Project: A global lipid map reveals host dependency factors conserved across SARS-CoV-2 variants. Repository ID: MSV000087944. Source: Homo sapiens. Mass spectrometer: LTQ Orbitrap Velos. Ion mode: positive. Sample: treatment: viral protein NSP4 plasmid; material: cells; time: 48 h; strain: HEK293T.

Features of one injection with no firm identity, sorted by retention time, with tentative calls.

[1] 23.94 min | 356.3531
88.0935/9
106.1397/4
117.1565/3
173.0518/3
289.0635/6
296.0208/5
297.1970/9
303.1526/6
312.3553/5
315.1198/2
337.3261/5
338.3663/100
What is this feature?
Ion formula C22H46NO2+; adduct and structure open. Much of the strong signal is not assigned to this ion.

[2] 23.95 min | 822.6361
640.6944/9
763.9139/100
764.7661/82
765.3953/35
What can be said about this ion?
Ion formula probably C46H90NNaO7P+. This scan alone may not settle the call. Much of the strong signal is not assigned to this ion.

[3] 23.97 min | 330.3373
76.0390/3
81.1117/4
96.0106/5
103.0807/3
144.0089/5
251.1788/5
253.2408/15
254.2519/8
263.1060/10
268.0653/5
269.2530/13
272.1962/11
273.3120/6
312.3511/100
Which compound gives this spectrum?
Ion formula probably C20H44NO2+. Much of the strong signal is not assigned to this ion.

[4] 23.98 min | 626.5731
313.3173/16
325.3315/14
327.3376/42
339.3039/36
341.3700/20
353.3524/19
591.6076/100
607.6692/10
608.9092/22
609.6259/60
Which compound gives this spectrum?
Ion formula probably C38H76NO5+. This scan alone may not settle the call. Much of the strong signal is not assigned to this ion.

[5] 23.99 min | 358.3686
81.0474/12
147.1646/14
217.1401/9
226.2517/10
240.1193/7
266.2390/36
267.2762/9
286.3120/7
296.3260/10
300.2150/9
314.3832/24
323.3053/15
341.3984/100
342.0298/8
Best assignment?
Ion formula probably C22H48NO2+. Much of the strong signal is not assigned to this ion.

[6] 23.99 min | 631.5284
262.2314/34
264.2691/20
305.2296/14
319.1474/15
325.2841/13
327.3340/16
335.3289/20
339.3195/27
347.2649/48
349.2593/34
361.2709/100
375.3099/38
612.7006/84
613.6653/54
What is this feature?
Ion formula probably C38H72NaO5+. This ion alone may not settle the call.

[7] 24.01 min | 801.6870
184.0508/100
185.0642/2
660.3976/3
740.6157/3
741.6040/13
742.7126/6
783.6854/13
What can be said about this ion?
Likely the lipid SM 41:1;O2 (C46H93N2O6P, [M+H]+). This scan alone may not settle the call.

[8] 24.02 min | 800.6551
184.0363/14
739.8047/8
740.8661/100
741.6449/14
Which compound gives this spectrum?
Ion formula probably C46H91NO7P+. This scan alone may not settle the call. Much of the strong signal is not assigned to this ion.

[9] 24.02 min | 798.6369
146.9821/20 C2H5NaO4P+
593.5881/31 C39H77O3+
615.5699/10 C39H76NaO3+
739.5628/100 C41H81NaO7P+ (C3H9N lost)
740.5668/2
798.6377/33 C44H90NNaO7P+ (precursor)
Best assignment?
Likely the lipid PC O-36:0 (C44H90NO7P, [M+Na]+).

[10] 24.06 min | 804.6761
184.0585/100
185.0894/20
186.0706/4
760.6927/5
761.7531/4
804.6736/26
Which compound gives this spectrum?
Ion formula probably C46H93NO7P+. What was isolated is the M+2 isotope of that ion.

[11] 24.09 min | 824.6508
97.1014/3
99.1169/2
146.9822/100 C2H5NaO4P+
147.9857/2
619.6042/49 C41H79O3+
620.6074/23
641.5900/30 C43H77O3+
642.5918/14
765.5795/90 C43H83NaO7P+ (C3H9N lost)
766.5826/52
824.6526/10 C46H92NNaO7P+ (precursor)
Identity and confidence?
Ion formula probably C46H92NNaO7P+. Likely class: Glycerophospholipids.

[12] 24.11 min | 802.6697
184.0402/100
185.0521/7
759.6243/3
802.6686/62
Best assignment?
Ion formula probably C46H93NO7P+. This scan alone may not settle the call.

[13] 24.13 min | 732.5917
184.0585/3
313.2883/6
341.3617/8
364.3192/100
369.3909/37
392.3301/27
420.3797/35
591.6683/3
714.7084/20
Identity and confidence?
Ion formula probably C41H83NO7P+. This scan alone may not settle the call.

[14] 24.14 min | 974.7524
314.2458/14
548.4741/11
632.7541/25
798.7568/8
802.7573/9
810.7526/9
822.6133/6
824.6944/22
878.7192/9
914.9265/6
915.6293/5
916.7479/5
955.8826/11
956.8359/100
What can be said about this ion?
Ion formula probably C54H104NO13+. This scan alone may not settle the call.

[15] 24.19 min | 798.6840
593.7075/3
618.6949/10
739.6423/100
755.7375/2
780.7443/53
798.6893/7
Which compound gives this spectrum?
Ion formula probably C47H92NO8+. This scan alone may not settle the call.

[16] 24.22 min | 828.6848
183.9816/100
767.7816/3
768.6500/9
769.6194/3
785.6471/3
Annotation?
Ion formula probably C48H95NO7P+. This scan alone may not settle the call. Much of the strong signal is not assigned to this ion.

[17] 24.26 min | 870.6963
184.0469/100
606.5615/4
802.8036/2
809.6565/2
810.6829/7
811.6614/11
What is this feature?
Ion formula probably C50H97NO8P+. This scan alone may not settle the call.

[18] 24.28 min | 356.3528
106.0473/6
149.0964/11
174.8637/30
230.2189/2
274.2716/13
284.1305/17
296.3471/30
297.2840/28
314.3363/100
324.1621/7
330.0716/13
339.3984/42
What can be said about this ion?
Ion formula probably C22H46NO2+. Much of the strong signal is not assigned to this ion.

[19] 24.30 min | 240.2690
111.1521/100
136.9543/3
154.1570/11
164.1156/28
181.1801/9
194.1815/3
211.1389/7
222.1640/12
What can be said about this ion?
Ion formula probably C16H34N+. This scan alone may not settle the call. Much of the strong signal is not assigned to this ion.

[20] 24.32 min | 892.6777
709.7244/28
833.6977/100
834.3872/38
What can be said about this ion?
Ion formula C50H96NNaO8P+; adduct and structure open. This scan alone may not settle the call. Much of the strong signal is not assigned to this ion.

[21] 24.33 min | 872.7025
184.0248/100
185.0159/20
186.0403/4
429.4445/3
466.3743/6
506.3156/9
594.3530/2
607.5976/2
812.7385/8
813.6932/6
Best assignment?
Tentatively the lipid PC 42:2 (C50H96NO8P, [M+H]+). What was isolated is the M+2 isotope of that ion.

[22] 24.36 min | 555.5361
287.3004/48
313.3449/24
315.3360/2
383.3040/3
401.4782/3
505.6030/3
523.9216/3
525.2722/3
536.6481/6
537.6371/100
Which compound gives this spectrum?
Ion formula probably C35H71O4+. This ion alone may not settle the call. Much of the strong signal is not assigned to this ion.

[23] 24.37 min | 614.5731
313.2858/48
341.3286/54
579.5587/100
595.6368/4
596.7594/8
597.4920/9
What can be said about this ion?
Ion formula probably C37H76NO5+. This scan alone may not settle the call.

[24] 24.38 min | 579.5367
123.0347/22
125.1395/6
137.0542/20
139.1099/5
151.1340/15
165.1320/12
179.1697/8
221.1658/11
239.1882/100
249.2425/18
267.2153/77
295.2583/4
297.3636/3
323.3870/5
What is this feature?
Ion formula C37H71O4+; adduct and structure open. This scan alone may not settle the call.

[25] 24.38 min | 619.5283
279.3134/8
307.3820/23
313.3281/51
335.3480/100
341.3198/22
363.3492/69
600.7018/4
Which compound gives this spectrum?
Ion formula probably C37H72NaO5+. This ion alone may not settle the call.

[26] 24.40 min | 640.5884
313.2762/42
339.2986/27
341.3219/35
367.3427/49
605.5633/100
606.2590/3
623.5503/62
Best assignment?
Ion formula C39H78NO5+; adduct and structure open.

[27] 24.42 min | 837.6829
146.9821/14 C2H5NaO4P+
614.6244/2
632.6357/3
654.6172/100 C42H81NNaO2+
778.6100/48 C44H86NNaO6P+ (C3H9N lost)
837.6824/5 C47H95N2NaO6P+ (precursor)
What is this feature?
Likely the lipid SM 42:1;O2 (C47H95N2O6P, [M+Na]+).

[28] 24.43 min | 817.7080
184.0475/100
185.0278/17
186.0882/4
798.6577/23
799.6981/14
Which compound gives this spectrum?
Ion formula probably C47H96N2O6P+. What was isolated is the M+2 isotope of that ion.

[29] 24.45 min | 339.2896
93.0700/3 C7H9+
95.0857/13 C7H11+
97.1014/12 C7H13+
107.0858/3 C8H11+
109.1014/9 C8H13+
111.1171/5 C8H15+
121.1015/10 C9H13+
123.1172/4 C9H15+
135.1172/10 C10H15+
149.1329/5 C11H17+
163.1486/3 C12H19+
247.2427/5 C18H31+ (C3H8O3 lost)
265.2534/6 C18H33O+ (C3H6O2 lost)
339.2902/100 C21H39O3+ (precursor)
Best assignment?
C21H39O3+; most likely C21H40O4 as [M+H-H2O]+. No structure assigned.
